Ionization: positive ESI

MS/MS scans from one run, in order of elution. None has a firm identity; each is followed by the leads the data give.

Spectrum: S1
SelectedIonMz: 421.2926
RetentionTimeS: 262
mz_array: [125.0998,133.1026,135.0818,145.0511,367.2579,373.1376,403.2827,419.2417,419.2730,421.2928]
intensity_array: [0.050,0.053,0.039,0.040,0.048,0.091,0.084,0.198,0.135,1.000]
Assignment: Best ion formula, uncertain: C25H41O5+. This scan alone may not settle the call.

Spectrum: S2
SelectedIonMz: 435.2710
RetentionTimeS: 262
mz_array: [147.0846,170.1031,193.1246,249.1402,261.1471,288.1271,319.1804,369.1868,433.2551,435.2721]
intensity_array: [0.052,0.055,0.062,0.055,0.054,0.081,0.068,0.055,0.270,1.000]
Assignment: Best ion formula, uncertain: C23H40NaO6+. This scan alone may not settle the call.

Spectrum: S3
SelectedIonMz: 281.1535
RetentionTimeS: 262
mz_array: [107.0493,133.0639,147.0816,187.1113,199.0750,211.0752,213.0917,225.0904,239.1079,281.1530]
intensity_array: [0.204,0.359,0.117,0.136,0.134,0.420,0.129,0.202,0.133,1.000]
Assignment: C19H21O2+; most likely C19H20O2 as [M+H]+. No structure assigned. Estimated probability 0.81.
Possible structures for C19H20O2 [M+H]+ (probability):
- Oc1ccc2cc1Oc1ccc(cc1)CCCC=CCC2, p=0.38
- something else, p=0.62
Peaks:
- 107.0493 C7H7O+ (C12H14O lost)
- 133.0639 C9H9O+ (C10H12O lost)
- 187.1113 C13H15O+ (C6H6O lost)
- 199.0750 C13H11O2+ (C6H10 lost)
- 211.0752 C14H11O2+ (C5H10 lost)
- 225.0904 C15H13O2+ (C4H8 lost)
- 281.1530 C19H21O2+ (precursor)

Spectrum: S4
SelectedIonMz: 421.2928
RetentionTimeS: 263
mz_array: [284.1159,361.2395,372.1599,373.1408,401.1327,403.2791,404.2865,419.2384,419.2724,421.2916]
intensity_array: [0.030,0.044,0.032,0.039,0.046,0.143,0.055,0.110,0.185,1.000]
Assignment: Best ion formula, uncertain: C25H41O5+. This scan alone may not settle the call.

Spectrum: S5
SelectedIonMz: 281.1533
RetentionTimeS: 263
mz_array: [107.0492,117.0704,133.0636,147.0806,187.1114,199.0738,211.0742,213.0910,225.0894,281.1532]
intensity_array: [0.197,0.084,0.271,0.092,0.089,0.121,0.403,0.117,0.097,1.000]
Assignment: C19H21O2+; most likely C19H20O2 as [M+H]+. No structure assigned. Estimated probability 0.81.
Possible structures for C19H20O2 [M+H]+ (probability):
- Oc1ccc2cc1Oc1ccc(cc1)CCCC=CCC2, p=0.38
- something else, p=0.62
Peaks:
- 107.0492 C7H7O+ (C12H14O lost)
- 117.0704 C9H9+ (C10H12O2 lost)
- 133.0636 C9H9O+ (C10H12O lost)
- 147.0806 C10H11O+ (C9H10O lost)
- 187.1114 C13H15O+ (C6H6O lost)
- 211.0742 C14H11O2+ (C5H10 lost)
- 213.0910 C14H13O2+ (C5H8 lost)
- 281.1532 C19H21O2+ (precursor)

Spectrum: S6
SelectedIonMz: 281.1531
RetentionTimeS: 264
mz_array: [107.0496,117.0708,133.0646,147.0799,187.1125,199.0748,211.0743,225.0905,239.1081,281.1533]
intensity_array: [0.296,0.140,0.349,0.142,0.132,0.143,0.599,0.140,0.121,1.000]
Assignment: C19H21O2+; most likely C19H20O2 as [M+H]+. No structure assigned. Estimated probability 0.82.
Possible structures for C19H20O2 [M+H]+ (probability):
- Oc1ccc2cc1Oc1ccc(cc1)CCCC=CCC2, p=0.39
- something else, p=0.61
Peaks:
- 107.0496 C7H7O+ (C12H14O lost)
- 133.0646 C9H9O+ (C10H12O lost)
- 147.0799 C10H11O+ (C9H10O lost)
- 199.0748 C13H11O2+ (C6H10 lost)
- 211.0743 C14H11O2+ (C5H10 lost)
- 225.0905 C15H13O2+ (C4H8 lost)
- 281.1533 C19H21O2+ (precursor)

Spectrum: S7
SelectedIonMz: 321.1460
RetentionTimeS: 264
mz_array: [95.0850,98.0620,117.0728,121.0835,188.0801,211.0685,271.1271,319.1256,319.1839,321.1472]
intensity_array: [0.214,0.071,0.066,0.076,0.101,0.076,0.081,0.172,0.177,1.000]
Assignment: By mass alone: 95.0850 C7H11+.

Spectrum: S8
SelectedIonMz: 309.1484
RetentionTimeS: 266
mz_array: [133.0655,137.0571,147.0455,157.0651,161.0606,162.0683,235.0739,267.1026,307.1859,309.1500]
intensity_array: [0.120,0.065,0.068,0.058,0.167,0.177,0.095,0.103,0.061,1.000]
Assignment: Unknown.

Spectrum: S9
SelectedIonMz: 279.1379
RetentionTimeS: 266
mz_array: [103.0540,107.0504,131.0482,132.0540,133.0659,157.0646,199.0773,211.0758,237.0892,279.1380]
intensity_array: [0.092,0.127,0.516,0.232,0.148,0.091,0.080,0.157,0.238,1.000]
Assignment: The ion is C19H19O2+.

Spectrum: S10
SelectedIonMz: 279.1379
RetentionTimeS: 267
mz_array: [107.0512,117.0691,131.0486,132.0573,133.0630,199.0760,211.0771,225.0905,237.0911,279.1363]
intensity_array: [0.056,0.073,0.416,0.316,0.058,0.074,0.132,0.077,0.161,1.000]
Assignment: Best ion formula, uncertain: C19H19O2+. This scan alone may not settle the call. Estimated probability 0.90.
Peaks:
- 117.0691 C9H9+ (C10H10O2 lost)
- 131.0486 C9H7O+ (C10H12O lost)
- 132.0573 C9H8O+•
- 225.0905 C15H13O2+ (C4H6 lost)
- 237.0911 C16H13O2+ (C3H6 lost)
- 279.1363 C19H19O2+ (precursor)

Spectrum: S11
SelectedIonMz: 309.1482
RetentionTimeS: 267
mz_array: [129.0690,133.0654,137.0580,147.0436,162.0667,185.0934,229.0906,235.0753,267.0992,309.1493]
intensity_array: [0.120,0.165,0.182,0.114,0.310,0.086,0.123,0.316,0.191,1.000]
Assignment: The ion is C20H21O3+.

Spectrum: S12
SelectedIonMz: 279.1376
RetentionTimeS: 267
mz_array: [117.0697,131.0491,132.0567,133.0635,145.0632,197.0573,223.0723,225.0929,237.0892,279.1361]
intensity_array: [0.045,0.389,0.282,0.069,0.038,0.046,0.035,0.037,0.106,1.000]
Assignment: Best ion formula, uncertain: C19H19O2+. Estimated probability 0.63.
Peaks:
- 117.0697 C9H9+ (C10H10O2 lost)
- 131.0491 C9H7O+ (C10H12O lost)
- 132.0567 C9H8O+•
- 279.1361 C19H19O2+ (precursor)

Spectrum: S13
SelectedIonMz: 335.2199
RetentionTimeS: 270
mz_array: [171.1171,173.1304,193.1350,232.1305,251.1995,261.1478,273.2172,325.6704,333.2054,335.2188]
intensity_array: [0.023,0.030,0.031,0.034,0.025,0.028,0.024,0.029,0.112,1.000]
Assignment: By mass alone: 171.1171 C13H15+.

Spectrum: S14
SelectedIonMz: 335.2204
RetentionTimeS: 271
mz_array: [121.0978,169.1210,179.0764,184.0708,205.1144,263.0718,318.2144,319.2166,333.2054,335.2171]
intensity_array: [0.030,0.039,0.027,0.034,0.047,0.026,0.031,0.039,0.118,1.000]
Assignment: Best ion formula, uncertain: C18H32NaO4+. This scan alone may not settle the call.

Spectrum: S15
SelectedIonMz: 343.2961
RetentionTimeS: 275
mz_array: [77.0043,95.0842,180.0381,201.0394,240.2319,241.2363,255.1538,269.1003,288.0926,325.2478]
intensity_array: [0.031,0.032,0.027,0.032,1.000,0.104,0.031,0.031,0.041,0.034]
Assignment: The ion is C19H39N2O3+. Class: Carboxylic acids and derivatives. This scan alone may not settle the call. Estimated probability 0.98.
Peaks:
- 240.2319 C15H30NO+ (C4H9NO2 lost)

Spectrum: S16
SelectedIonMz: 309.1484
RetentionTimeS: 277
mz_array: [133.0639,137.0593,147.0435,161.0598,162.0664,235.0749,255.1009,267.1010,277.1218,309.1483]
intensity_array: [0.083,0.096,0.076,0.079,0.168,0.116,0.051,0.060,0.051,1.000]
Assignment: Best ion formula, uncertain: C20H21O3+. Estimated probability 0.81.
Peaks:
- 133.0639 C9H9O+ (C11H12O2 lost)
- 137.0593 C8H9O2+ (C12H12O lost)
- 147.0435 C9H7O2+ (C11H14O lost)
- 161.0598 C10H9O2+ (C10H12O lost)
- 162.0664 C10H10O2+•
- 235.0749 C16H11O2+ (C4H10O lost)
- 255.1009 C16H15O3+ (C4H6 lost)
- 267.1010 C17H15O3+ (C3H6 lost)
- 277.1218 C19H17O2+ (CH4O lost)
- 309.1483 C20H21O3+ (precursor)

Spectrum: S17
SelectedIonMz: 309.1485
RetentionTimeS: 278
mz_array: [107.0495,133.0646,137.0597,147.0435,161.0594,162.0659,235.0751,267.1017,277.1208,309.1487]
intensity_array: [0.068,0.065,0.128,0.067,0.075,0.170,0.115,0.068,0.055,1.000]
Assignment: Best ion formula, uncertain: C20H21O3+. Estimated probability 0.81.
Peaks:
- 107.0495 C7H7O+
- 133.0646 C9H9O+ (C11H12O2 lost)
- 137.0597 C8H9O2+ (C12H12O lost)
- 147.0435 C9H7O2+ (C11H14O lost)
- 161.0594 C10H9O2+ (C10H12O lost)
- 235.0751 C16H11O2+ (C4H10O lost)
- 267.1017 C17H15O3+ (C3H6 lost)
- 277.1208 C19H17O2+ (CH4O lost)
- 309.1487 C20H21O3+ (precursor)

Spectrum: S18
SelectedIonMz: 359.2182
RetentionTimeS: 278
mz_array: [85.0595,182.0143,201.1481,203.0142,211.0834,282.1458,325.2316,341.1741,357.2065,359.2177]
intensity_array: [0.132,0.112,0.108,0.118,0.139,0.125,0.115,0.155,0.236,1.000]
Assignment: Best ion formula, uncertain: C20H32NaO4+. This scan alone may not settle the call.

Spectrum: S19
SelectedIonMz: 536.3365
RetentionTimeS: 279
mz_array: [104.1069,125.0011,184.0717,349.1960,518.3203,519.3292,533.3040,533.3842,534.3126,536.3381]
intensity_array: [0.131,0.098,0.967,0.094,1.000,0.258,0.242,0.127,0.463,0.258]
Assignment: Best ion formula, uncertain: C26H51NO8P+. This scan alone may not settle the call.

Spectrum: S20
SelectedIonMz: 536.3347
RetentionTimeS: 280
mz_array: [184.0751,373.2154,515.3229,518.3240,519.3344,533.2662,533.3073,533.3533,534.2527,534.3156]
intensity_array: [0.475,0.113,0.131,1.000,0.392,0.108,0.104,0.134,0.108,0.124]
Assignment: A weak lead: PC 18:1, C26H50NO8P, [M+H]+. This scan alone may not settle the call. Estimated probability 0.54.
Peaks:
- 184.0751 C12H10NO+
- 518.3240 C26H49NO7P+ (H2O lost)

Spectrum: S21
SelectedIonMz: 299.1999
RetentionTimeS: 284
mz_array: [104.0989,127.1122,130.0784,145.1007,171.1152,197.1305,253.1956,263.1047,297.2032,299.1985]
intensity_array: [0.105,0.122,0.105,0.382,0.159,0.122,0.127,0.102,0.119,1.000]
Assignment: Best ion formula, uncertain: C20H27O2+.

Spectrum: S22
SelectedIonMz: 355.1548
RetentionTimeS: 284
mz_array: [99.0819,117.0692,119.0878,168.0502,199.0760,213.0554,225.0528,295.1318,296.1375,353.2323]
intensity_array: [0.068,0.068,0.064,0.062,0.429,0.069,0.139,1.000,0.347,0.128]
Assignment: Best ion formula, uncertain: C21H23O5+. Estimated probability 0.53.
Peaks:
- 117.0692 C9H9+
- 199.0760 C13H11O2+ (C8H12O3 lost)
- 295.1318 C19H19O3+ (C2H4O2 lost)

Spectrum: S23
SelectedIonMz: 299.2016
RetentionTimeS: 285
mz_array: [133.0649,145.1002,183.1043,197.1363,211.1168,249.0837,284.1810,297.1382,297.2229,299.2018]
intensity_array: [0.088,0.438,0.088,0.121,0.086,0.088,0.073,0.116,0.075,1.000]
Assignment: Best ion formula, uncertain: C20H27O2+. This scan alone may not settle the call.

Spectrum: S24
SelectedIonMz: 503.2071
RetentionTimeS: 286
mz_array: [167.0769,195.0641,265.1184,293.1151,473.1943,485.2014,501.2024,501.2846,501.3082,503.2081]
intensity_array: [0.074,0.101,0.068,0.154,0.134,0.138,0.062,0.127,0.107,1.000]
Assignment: Precursor loses CH2O to 473.1943.

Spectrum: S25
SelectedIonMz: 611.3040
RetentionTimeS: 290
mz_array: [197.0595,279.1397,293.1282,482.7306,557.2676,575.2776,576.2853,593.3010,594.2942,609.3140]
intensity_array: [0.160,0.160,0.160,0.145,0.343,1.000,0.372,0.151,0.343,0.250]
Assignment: Best ion formula, uncertain: C29H48NaO12+. This scan alone may not settle the call.

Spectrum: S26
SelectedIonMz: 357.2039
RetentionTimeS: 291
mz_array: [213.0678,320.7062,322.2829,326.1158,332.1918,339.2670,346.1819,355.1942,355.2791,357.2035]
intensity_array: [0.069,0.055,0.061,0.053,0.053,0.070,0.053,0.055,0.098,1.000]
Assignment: Best ion formula, uncertain: C20H30NaO4+. This scan alone may not settle the call.

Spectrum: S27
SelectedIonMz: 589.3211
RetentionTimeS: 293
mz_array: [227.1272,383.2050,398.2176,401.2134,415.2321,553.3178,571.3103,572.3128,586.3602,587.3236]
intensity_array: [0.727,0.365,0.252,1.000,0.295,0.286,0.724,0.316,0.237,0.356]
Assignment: The ion is C29H49O12+. This scan alone may not settle the call.

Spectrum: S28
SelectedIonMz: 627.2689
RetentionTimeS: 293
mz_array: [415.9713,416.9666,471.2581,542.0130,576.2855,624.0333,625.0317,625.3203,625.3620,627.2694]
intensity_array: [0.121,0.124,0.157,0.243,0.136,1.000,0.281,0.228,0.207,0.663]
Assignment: Best ion formula, uncertain: C36H39N2O8+. Another ion of the same compound would help confirm this. Much of the strong signal is not assigned to this ion.

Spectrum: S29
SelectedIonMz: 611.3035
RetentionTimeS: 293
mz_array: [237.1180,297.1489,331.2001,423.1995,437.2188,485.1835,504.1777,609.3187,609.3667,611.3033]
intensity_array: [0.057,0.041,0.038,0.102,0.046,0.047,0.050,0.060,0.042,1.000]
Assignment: The ion is C29H48NaO12+. This scan alone may not settle the call.

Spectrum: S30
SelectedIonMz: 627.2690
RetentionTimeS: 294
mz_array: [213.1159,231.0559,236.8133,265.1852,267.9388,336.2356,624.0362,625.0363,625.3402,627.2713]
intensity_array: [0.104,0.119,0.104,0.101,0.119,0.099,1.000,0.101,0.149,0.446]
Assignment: Best ion formula, uncertain: C36H39N2O8+. Another ion of the same compound would help confirm this. Much of the strong signal is not assigned to this ion.

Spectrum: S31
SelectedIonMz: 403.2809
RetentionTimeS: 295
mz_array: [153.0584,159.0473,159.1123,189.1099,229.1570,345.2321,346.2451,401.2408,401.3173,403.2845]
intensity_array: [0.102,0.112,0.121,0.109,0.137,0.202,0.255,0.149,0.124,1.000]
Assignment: By mass alone: 159.1123 C7H15N2O2+.

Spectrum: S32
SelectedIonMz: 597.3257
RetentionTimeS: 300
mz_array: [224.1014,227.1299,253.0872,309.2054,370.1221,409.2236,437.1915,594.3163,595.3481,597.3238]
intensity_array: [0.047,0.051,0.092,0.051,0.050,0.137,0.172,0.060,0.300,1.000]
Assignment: The ion is C29H50NaO11+. This scan alone may not settle the call.

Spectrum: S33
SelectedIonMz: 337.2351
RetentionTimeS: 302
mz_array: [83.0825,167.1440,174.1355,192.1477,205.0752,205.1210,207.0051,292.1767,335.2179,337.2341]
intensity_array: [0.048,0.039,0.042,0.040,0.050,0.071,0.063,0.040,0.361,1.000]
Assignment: The ion is C18H34NaO4+. This scan alone may not settle the call.

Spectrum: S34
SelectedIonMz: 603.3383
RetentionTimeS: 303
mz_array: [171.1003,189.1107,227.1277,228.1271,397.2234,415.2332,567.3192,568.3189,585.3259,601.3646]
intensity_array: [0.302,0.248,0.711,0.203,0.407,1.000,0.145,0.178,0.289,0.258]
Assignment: Best ion formula, uncertain: C30H51O12+. Another ion of the same compound would help confirm this. Estimated probability 0.88.
Peaks:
- 171.1003 C9H15O3+
- 227.1277 C12H19O4+
- 415.2332 C21H35O8+ (C9H16O4 lost)
- 585.3259 C30H49O11+ (H2O lost)
